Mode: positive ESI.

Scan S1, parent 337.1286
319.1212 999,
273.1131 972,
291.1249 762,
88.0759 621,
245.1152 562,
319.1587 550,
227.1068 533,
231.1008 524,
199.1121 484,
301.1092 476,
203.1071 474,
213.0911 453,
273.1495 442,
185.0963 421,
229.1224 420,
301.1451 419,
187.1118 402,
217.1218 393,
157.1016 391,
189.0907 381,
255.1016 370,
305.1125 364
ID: Ion formula C17H21O7+; adduct and structure open. A better scan would help confirm this. Retention 259 s.
Annotated peaks: 157.1016 = C12H13+ | 185.0963 = C13H13O+ | 187.1118 = C13H15O+ | 189.0907 = C12H13O2+ | 199.1121 = C14H15O+ | 203.1071 = C13H15O2+ | 213.0911 = C14H13O2+ | 217.1218 = C14H17O2+ | 227.1068 = C15H15O2+ | 229.1224 = C15H17O2+ | 231.1008 = C14H15O3+ | 255.1016 = C16H15O3+ | 273.1131 = C16H17O4+

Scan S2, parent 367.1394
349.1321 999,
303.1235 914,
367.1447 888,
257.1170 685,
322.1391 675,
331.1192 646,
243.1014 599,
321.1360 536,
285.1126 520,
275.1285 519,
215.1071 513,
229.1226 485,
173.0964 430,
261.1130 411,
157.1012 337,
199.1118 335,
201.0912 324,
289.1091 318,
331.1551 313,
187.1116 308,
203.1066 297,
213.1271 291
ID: Precursor loses 2 H2O to 331.1192, CH2O2 + H2O to 303.1235. Small ions: 157.1012 C12H13+. Formula: undetermined. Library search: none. Retention 259 s.

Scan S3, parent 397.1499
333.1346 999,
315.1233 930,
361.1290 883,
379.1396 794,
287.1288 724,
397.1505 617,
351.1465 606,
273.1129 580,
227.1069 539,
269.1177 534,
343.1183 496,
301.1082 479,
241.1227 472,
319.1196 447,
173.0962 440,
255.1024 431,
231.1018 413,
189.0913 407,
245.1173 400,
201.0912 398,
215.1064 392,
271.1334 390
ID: Ion C19H25O9+, likely [M+H]+ of C19H24O9; structure open. Retention 260 s.
Annotated peaks: 173.0962 = C12H13O+ | 189.0913 = C12H13O2+ | 201.0912 = C13H13O2+ | 215.1064 = C14H15O2+ | 227.1069 = C15H15O2+ | 231.1018 = C14H15O3+ | 241.1227 = C16H17O2+ | 245.1173 = C15H17O3+ | 255.1024 = C16H15O3+ | 269.1177 = C17H17O3+ | 271.1334 = C17H19O3+ | 273.1129 = C16H17O4+ | 287.1288 = C17H19O4+ | 315.1233 = C18H19O5+ | 343.1183 = C19H19O6+ | 361.1290 = C19H21O7+ | 379.1396 = C19H23O8+ | 397.1505 = C19H25O9+ precursor

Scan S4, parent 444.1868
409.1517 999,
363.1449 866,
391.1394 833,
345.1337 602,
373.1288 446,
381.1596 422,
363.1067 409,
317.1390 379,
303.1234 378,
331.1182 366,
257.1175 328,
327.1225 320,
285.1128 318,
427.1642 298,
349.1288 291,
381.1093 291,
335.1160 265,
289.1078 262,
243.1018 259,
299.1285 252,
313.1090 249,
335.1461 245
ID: Ion C20H30NO10+, likely [M+NH4]+ of C20H26O10; structure open. Retention 262 s.
Annotated peaks: 243.1018 = C15H15O3+ | 285.1128 = C17H17O4+ | 299.1285 = C18H19O4+ | 303.1234 = C17H19O5+ | 317.1390 = C18H21O5+ | 327.1225 = C19H19O5+ | 331.1182 = C18H19O6+ | 345.1337 = C19H21O6+ | 349.1288 = C18H21O7+ | 363.1067 = C18H19O8+ | 363.1449 = C19H23O7+ | 373.1288 = C20H21O7+ | 391.1394 = C20H23O8+

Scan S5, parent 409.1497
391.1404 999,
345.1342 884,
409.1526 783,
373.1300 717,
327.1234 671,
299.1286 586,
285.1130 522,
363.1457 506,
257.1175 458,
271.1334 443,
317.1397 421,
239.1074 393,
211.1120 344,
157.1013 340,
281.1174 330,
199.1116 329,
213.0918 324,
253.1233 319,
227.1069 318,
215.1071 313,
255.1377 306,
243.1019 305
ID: Precursor loses H2O to 391.1404, CH2O2 to 363.1457, CH2O2 + H2O to 345.1342. Small ions: 157.1013 C12H13+. Candidate ion formulas, none certain: C21H21N4O5+, score 0.08. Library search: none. Retention 264 s.

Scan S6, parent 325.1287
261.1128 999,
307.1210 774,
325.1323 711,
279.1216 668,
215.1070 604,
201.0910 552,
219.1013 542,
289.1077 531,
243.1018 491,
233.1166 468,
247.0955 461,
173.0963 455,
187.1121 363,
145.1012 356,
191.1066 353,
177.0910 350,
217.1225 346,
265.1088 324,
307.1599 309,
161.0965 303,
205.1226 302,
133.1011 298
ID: Ion C16H21O7+, likely [M+H]+ of C16H20O7; structure open. Retention 268 s.
Annotated peaks: 133.1011 = C10H13+ | 145.1012 = C11H13+ | 161.0965 = C11H13O+ | 173.0963 = C12H13O+ | 177.0910 = C11H13O2+ | 187.1121 = C13H15O+ | 191.1066 = C12H15O2+ | 201.0910 = C13H13O2+ | 205.1226 = C13H17O2+ | 215.1070 = C14H15O2+ | 217.1225 = C14H17O2+ | 219.1013 = C13H15O3+ | 233.1166 = C14H17O3+ | 243.1018 = C15H15O3+ | 261.1128 = C15H17O4+ | 289.1077 = C16H17O5+

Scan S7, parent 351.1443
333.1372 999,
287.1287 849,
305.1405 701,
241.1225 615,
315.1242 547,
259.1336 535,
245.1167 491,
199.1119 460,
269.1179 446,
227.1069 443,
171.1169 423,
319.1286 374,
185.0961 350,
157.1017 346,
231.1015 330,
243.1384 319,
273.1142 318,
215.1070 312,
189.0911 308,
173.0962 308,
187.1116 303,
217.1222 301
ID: Precursor loses 2 H2O to 315.1242, CH2O2 + H2O to 287.1287, C6H10O5 to 189.0911. Small ions: 171.1169 C13H15+, 157.1017 C12H13+. Formula: undetermined. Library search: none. Retention 269 s.

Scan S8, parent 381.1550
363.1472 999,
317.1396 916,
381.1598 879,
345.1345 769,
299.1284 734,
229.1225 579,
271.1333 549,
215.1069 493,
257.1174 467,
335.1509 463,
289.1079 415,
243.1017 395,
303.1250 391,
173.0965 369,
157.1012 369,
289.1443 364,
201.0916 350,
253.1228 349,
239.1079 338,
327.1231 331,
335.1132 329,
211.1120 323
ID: Precursor loses 2 H2O to 345.1345, CH2O2 to 335.1509, CH2O2 + H2O to 317.1396, C6H12O6 to 201.0916. Small ions: 157.1012 C12H13+. Formula: undetermined. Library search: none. Retention 270 s.

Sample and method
Source given for the study: environmental samples
Acquired on: Q Exactive
Material: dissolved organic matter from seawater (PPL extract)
Extract: solid phase extraction (PPL), methanol
Method: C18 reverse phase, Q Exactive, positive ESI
Study: Lab ETNP 2017 and 2018
Tags: DOM, marine metabolomes
